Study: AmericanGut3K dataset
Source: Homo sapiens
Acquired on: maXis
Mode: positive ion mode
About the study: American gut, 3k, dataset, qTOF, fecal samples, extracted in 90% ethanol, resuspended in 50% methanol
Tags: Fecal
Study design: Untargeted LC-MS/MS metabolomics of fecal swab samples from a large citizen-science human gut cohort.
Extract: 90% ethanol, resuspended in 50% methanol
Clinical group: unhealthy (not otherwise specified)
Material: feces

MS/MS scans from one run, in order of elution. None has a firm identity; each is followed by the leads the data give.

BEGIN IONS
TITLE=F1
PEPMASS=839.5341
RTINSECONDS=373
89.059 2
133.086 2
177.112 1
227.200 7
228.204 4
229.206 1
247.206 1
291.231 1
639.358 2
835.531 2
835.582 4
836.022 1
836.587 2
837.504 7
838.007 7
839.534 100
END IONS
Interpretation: Ion formula probably C40H80NaO16+.

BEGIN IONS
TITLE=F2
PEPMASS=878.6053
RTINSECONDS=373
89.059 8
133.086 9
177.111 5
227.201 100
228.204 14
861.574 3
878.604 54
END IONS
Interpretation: [M+NH4]+ of C42H84O17; probably CCCCCCCCCCCC(=O)OCCOCCOCCOCCOCCOCCOCCOCCOCCOCCOCCOCCOCCOCCOCCO or a near isomer. Likely class: Fatty Acyls.
Assigned peaks: 89.059 C4H9O2+; 227.201 C14H27O2+; 878.604 precursor
Candidates for C42H84O17 [M+NH4]+, with the chance of each: CCCCCCCCCCCC(=O)OCCOCCOCCOCCOCCOCCOCCOCCOCCOCCOCCOCCOCCOCCOCCO (0.76); something else (0.24)

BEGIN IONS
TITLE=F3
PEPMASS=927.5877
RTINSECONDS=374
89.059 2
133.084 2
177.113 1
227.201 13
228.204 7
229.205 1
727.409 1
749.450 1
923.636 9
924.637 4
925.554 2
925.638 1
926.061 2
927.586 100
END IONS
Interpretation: Ion formula probably C44H88NaO18+. This scan alone may not settle the call.

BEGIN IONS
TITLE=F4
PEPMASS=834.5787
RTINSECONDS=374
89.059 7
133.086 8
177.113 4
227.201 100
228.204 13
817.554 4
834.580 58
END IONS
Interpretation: [M+NH4]+ of C40H80O16; probably CCCCCCCCCCCC(=O)OCCOCCOCCOCCOCCOCCOCCOCCOCCOCCOCCOCCOCCOCCO or a near isomer. Likely class: Fatty Acyls.
Assigned peaks: 89.059 C4H9O2+; 227.201 C14H27O2+; 834.580 precursor
Candidates for C40H80O16 [M+NH4]+, with the chance of each: CCCCCCCCCCCC(=O)OCCOCCOCCOCCOCCOCCOCCOCCOCCOCCOCCOCCOCCOCCO (0.76); something else (0.24)

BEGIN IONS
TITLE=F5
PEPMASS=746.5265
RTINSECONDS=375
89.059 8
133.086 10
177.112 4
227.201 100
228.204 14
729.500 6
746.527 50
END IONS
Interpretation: [M+NH4]+ of C36H72O14; probably CCCCCCCCCCCC(=O)OCCOCCOCCOCCOCCOCCOCCOCCOCCOCCOCCOCCO or a near isomer. Likely class: Fatty Acyls.
Assigned peaks: 89.059 C4H9O2+; 227.201 C14H27O2+; 729.500 C36H73O14+ (NH3 lost); 746.527 precursor
Candidates for C36H72O14 [M+NH4]+, with the chance of each: CCCCCCCCCCCC(=O)OCCOCCOCCOCCOCCOCCOCCOCCOCCOCCOCCOCCO (0.72); something else (0.28)

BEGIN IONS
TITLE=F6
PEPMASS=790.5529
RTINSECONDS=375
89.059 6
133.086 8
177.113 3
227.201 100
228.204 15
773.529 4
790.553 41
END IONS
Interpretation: [M+NH4]+ of C38H76O15; probably CCCCCCCCCCCC(=O)OCCOCCOCCOCCOCCOCCOCCOCCOCCOCCOCCOCCOCCO or a near isomer. Likely class: Fatty Acyls.
Assigned peaks: 89.059 C4H9O2+; 227.201 C14H27O2+; 773.529 C38H77O15+ (NH3 lost); 790.553 precursor
Candidates for C38H76O15 [M+NH4]+, with the chance of each: CCCCCCCCCCCC(=O)OCCOCCOCCOCCOCCOCCOCCOCCOCCOCCOCCOCCOCCO (0.74); something else (0.26)

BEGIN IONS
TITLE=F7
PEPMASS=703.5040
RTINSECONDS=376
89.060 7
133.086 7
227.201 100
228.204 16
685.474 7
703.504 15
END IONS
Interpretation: Ion formula probably C34H72NO13+. The selected precursor is its M+1 isotope peak.

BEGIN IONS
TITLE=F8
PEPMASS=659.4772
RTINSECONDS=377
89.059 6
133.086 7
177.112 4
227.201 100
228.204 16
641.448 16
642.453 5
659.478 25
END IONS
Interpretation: Fragments with one fitting formula: 89.059 C4H9O2+.

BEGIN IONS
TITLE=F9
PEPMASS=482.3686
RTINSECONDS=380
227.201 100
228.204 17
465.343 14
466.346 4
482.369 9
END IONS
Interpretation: [M+NH4]+ of C24H48O8; probably CCCCCCCCCCCC(=O)OCCOCCOCCOCCOCCOCCO or a near isomer. Likely class: Fatty Acyls.
Assigned peaks: 227.201 C14H27O2+; 465.343 C24H49O8+ (NH3 lost); 482.369 precursor
Candidates for C24H48O8 [M+NH4]+, with the chance of each: CCCCCCCCCCCC(=O)OCCOCCOCCOCCOCCOCCO (0.77); something else (0.23)

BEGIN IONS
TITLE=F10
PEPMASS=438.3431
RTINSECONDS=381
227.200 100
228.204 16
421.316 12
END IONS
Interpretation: [M+NH4]+ of C22H44O7; probably CCCCCCCCCCCC(=O)OCCOCCOCCOCCOCCO or a near isomer. Likely class: Fatty Acyls.
Assigned peaks: 227.200 C14H27O2+; 421.316 C22H45O7+ (NH3 lost)
Candidates for C22H44O7 [M+NH4]+, with the chance of each: CCCCCCCCCCCC(=O)OCCOCCOCCOCCOCCO (0.75); something else (0.25)

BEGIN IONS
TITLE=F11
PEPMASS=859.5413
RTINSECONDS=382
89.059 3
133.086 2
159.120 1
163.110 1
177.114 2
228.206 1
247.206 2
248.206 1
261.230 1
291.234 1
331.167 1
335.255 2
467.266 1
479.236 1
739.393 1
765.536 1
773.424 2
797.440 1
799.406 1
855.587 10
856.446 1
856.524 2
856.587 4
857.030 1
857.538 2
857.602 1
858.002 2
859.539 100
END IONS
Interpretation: Ion formula probably C43H80NaO15+. This ion alone may not settle the call.

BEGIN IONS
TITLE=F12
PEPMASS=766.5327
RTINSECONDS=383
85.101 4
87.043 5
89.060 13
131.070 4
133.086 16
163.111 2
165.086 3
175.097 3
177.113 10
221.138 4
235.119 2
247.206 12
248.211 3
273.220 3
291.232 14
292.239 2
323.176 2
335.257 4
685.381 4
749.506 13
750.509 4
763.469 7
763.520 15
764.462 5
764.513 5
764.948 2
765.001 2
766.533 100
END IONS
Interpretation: Ion formula probably C39H76NO13+.
Assigned peaks: 85.101 C6H13+; 87.043 C4H7O2+; 89.060 C4H9O2+; 131.070 C6H11O3+; 163.111 C11H15O+; 221.138 C10H21O5+; 235.119 C13H17NO3+•; 247.206 C17H27O+; 273.220 C19H29O+; 291.232 C19H31O2+; 292.239 C19H32O2+•; 335.257 C21H35O3+; 749.506 C39H73O13+ (NH3 lost); 766.533 precursor
Candidates for C39H72O13 [M+NH4]+, with the chance of each: CCCCCCCCCc1ccc(OCCOCCOCCOCCOCCOCCOCCOCCOCCOCCOCCOCCO)cc1 (0.48); something else (0.52)

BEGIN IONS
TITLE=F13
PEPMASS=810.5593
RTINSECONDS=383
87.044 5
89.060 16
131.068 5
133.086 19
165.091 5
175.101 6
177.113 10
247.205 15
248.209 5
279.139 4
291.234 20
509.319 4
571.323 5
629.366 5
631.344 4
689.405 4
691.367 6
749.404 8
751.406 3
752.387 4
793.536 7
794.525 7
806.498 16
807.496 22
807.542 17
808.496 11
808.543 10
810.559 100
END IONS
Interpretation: Ion formula probably C41H80NO14+.

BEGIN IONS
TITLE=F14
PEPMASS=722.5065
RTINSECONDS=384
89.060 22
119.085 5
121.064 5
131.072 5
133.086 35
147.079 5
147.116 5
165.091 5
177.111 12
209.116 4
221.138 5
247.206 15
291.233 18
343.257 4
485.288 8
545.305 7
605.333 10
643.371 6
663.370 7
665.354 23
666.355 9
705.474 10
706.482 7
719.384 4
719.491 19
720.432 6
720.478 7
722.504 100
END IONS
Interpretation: Tentatively CCCCCCCCCc1ccc(OCCOCCOCCOCCOCCOCCOCCOCCOCCOCCOCCO)cc1 (C37H68O12, [M+NH4]+).
Assigned peaks: 89.060 C4H9O2+; 119.085 C9H11+; 121.064 C8H9O+; 147.079 C10H11O+; 147.116 C11H15+; 165.091 C10H13O2+; 209.116 C12H17O3+; 221.138 C10H21O5+; 247.206 C17H27O+; 705.474 C37H69O12+ (NH3 lost); 722.504 precursor
Candidates for C37H68O12 [M+NH4]+, with the chance of each: CCCCCCCCCc1ccc(OCCOCCOCCOCCOCCOCCOCCOCCOCCOCCOCCO)cc1 (0.65); something else (0.35)

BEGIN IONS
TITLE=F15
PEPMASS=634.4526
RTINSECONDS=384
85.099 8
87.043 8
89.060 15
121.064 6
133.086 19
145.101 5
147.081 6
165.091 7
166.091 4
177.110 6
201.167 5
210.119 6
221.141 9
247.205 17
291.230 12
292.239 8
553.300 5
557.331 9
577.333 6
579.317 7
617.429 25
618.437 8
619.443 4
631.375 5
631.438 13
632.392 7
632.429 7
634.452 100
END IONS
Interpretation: The ion is C33H64NO10+. This scan alone may not settle the call.

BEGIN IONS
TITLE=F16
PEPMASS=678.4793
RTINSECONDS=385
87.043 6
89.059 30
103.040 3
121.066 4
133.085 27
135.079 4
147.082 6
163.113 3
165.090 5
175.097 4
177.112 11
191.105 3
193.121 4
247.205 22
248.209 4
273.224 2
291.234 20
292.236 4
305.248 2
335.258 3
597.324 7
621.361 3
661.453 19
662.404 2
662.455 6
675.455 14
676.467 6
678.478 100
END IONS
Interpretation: Likely formula C35H64O11 ([M+NH4]+, ion C35H68NO11+).
Assigned peaks: 87.043 C4H7O2+; 89.059 C4H9O2+; 165.090 C10H13O2+; 175.097 C8H15O4+; 191.105 C12H15O2+; 193.121 C12H17O2+; 247.205 C17H27O+; 305.248 C20H33O2+; 335.258 C21H35O3+; 661.453 C35H65O11+ (NH3 lost); 678.478 precursor
Candidates for C35H64O11 [M+NH4]+, with the chance of each: CCCCCCCCCc1ccc(OCCOCCOCCOCCOCCOCCOCCOCCOCCOCCO)cc1 (0.27); CCCCCCC(C)(C)c1ccc(OCCOCCOCCOCCOCCOCCOCCOCCOCCOCCO)cc1 (0.16); CC(C)CC(C)CC(C)c1ccc(OCCOCCOCCOCCOCCOCCOCCOCCOCCOCCO)cc1 (0.04); something else (0.53)

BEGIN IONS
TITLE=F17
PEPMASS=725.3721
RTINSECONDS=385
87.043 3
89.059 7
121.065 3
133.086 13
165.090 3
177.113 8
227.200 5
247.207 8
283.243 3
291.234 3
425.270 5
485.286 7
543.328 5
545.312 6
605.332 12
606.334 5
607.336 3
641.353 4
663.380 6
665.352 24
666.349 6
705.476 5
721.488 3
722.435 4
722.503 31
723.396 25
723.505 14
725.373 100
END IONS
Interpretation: Ion formula probably C35H58NaO14+. This scan alone may not settle the call.

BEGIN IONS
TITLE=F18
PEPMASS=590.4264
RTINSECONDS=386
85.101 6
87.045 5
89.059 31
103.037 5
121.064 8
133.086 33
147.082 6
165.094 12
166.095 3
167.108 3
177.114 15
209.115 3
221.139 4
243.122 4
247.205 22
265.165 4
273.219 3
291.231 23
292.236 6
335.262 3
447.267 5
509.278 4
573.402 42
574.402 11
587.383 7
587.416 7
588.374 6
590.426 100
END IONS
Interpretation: Ion formula probably C31H60NO9+.
Assigned peaks: 85.101 C6H13+; 87.045 C4H7O2+; 121.064 C8H9O+; 243.122 C12H19O5+; 247.205 C17H27O+; 265.165 C12H25O6+; 273.219 C19H29O+; 291.231 C19H31O2+; 573.402 C31H57O9+ (NH3 lost); 590.426 precursor

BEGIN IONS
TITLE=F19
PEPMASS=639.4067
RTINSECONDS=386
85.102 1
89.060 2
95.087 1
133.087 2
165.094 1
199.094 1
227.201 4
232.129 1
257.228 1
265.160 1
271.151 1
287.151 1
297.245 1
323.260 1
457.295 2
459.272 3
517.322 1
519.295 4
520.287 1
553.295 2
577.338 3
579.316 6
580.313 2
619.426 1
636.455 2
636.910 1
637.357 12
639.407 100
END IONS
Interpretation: The ion is C33H60NaO10+. This ion alone may not settle the call.
